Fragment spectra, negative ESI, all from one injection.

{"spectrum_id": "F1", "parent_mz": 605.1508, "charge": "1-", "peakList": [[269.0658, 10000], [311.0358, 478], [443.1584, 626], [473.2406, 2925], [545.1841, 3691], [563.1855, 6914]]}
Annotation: Composition C28H29O15-; not identified further. This scan alone may not settle the call. Much of the strong signal is not assigned to this ion. tR 59.0 min. Energy setting: 35.

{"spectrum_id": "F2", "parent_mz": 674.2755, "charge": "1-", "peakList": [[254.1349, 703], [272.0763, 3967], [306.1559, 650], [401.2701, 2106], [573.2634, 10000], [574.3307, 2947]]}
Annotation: Tentative formulas, best first: C39H45FNO4S2- (82% of fragment height). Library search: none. tR 59.1 min. Energy setting: 35.

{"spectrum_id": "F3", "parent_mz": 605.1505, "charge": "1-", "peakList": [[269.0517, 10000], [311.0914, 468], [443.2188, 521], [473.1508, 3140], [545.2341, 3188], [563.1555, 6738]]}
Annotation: Tentative composition C28H29O15-. This scan alone may not settle the call. Much of the strong signal is not assigned to this ion. tR 59.1 min. Energy setting: 35.

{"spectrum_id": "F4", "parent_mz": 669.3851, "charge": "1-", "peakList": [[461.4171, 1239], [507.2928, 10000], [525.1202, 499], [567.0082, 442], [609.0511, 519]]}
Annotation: Composition C35H57O12-; not identified further. tR 59.2 min. Energy setting: 35.

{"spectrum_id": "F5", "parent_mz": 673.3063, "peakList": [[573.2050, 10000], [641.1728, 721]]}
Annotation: Tentative formulas, best first: C26H50N4O14P- (71% of fragment height). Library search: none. tR 59.2 min. Energy setting: 35.

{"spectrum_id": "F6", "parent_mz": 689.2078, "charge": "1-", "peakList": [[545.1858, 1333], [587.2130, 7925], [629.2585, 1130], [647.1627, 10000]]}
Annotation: Neutral losses: C3H6 to 647.1627. Tentative formulas, best first: C33H37O16- (83% of fragment height). Top candidate: [M-H]- of C33H38O16. Under C33H37O16-: fragment formulas: 647.1627 C30H31O16-, 587.2130 C30H35O12-. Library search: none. tR 59.4 min. Energy setting: 35.

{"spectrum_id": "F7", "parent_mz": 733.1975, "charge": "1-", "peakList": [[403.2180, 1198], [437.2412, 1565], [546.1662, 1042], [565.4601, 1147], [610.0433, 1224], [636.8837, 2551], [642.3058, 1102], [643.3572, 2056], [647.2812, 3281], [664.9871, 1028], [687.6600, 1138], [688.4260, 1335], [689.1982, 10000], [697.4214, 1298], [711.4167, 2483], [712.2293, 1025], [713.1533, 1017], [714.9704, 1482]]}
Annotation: Tentative composition C34H37O18-. Much of the strong signal is not assigned to this ion. tR 59.5 min. Energy setting: 35.

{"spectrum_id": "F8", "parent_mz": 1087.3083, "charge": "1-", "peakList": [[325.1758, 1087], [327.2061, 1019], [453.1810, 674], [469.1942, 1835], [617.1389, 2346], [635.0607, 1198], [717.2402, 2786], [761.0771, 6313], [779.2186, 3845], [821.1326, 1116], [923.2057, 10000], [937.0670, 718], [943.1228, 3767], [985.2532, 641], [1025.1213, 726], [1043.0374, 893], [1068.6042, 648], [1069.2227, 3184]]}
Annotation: Tentative composition C54H55O24-. tR 59.5 min. Energy setting: 35.
Peak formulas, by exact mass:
453.1810 = C15H33O15-
617.1389 = C25H29O18-
635.0607 = C19H23O24-
717.2402 = C35H41O16-
779.2186 = C39H39O17-
821.1326 = C42H29O18-
923.2057 = C47H39O20- (loss of C7H16O4)
985.2532 = C53H45O19- (loss of CH10O5)

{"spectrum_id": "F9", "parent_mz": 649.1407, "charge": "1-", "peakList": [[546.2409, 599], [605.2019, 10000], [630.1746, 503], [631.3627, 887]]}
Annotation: Tentative composition C29H29O17-. This scan alone may not settle the call. Much of the strong signal is not assigned to this ion. tR 59.6 min. Energy setting: 35.

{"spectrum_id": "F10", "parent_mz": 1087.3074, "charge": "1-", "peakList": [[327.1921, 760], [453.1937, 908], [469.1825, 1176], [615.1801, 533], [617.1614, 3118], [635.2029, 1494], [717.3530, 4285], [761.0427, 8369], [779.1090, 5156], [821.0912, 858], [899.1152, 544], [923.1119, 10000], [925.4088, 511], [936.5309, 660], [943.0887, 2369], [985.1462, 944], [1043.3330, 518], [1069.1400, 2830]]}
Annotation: Tentative composition C54H55O24-. This scan alone may not settle the call. tR 59.6 min. Energy setting: 35.

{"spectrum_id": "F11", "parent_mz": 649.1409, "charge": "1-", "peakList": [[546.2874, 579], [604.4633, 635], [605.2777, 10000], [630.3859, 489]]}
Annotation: Tentative composition C29H29O17-. This scan alone may not settle the call. Much of the strong signal is not assigned to this ion. tR 59.6 min. Energy setting: 35.

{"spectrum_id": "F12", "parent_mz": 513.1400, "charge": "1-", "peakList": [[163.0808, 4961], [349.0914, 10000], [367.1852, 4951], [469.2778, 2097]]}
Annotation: Tentative formulas, best first: C18H31N2O11P2- (86% of fragment height). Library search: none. tR 59.9 min. Energy setting: 35.

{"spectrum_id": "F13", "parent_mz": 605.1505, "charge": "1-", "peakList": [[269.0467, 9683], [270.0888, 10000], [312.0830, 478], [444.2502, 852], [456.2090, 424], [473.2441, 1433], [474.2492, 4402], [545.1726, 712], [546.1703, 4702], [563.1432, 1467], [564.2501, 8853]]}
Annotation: Tentative composition C28H29O15-. tR 60.1 min. Energy setting: 35.
Peak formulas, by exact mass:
269.0467 = C15H9O5-
270.0888 = C16H14O4-•
563.1432 = C26H27O14- (loss of C2H2O)
Possible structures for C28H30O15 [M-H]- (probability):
10% CC(=O)OC1C(Oc2cc(O)c3c(=O)cc(-c4ccc(O)cc4)oc3c2)OC(COC2OCC(O)(CO)C2O)C(O)C1O
6% CC(=O)OCC1OC(Oc2cc3c(c(O)c2C)C(=O)c2ccc(O)cc2C3=O)C(OC2OCC(O)C(O)C2O)C(O)C1O
3% 6''-Acetylapiin, CC(=O)OCC1OC(Oc2cc(O)c3c(=O)cc(-c4ccc(O)cc4)oc3c2)C(OC2OCC(O)(CO)C2O)C(O)C1O
81% something else

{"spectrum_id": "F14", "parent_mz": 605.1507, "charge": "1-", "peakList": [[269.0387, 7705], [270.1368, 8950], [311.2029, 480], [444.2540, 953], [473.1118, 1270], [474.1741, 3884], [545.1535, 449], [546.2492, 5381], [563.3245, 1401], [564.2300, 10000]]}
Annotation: Composition C28H29O15-; not identified further. This scan alone may not settle the call. Much of the strong signal is not assigned to this ion. tR 60.1 min. Energy setting: 35.

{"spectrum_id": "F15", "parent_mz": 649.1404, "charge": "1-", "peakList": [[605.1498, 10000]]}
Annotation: Tentative composition C29H29O17-. tR 60.2 min. Energy setting: 35.
Peak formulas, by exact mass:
605.1498 = C28H29O15- (loss of CO2)

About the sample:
Listed for the study as a whole: Petroselinum crispum, blank sample
MS platform: LTQ-FT (Thermo Fisher Scientific)
This injection: organism: Petroselinum crispum; tissue: shoot; treatment: greenhouse grown
Data set: LC-MS analysis of parsley
